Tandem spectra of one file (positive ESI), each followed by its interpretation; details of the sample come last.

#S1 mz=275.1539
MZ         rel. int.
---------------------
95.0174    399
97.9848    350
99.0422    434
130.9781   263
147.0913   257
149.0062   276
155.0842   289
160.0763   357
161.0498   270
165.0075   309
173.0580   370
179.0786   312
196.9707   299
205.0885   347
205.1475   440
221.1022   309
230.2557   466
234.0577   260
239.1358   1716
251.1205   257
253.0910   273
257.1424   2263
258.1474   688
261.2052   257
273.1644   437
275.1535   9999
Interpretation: Precursor loses H2O to 257.1424. RT = 423 s

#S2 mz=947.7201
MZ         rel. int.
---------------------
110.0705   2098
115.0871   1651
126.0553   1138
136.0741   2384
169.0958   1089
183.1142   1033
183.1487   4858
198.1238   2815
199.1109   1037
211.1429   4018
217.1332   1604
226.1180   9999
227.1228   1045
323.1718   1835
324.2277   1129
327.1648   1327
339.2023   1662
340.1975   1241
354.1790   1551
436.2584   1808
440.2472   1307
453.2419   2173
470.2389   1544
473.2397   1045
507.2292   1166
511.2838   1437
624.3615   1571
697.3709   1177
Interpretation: Fragments with one fitting formula: 126.0553 C6H8NO2+, 115.0871 C5H11N2O+, 110.0705 C5H8N3+. RT = 301 s

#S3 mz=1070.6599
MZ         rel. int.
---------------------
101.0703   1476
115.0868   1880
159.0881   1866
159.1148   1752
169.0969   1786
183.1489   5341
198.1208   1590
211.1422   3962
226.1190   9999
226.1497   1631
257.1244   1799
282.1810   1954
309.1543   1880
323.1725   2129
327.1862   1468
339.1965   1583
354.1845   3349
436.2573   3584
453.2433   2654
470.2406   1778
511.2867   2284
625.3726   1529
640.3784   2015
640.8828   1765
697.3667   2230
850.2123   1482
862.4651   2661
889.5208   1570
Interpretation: Fragments with one fitting formula: 115.0868 C5H11N2O+, 101.0703 C4H9N2O+. RT = 326 s

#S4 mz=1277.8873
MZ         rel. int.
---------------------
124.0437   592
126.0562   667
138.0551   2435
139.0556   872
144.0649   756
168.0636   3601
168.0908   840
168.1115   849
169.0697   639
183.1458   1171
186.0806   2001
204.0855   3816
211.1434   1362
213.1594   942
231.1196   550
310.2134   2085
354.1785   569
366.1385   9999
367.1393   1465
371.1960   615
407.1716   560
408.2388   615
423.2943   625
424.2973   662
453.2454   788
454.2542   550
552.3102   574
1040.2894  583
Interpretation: Fragments with one fitting formula: 144.0649 C6H10NO3+, 138.0551 C7H8NO2+. RT = 268 s

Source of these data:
Organism: Homo sapiens
Acquired on: maXis
Study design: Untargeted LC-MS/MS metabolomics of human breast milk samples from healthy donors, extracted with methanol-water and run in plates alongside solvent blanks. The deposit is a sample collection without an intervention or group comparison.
Material: breast milk
Extract: methanol-water (4:1)
Clinical group: healthy
Method: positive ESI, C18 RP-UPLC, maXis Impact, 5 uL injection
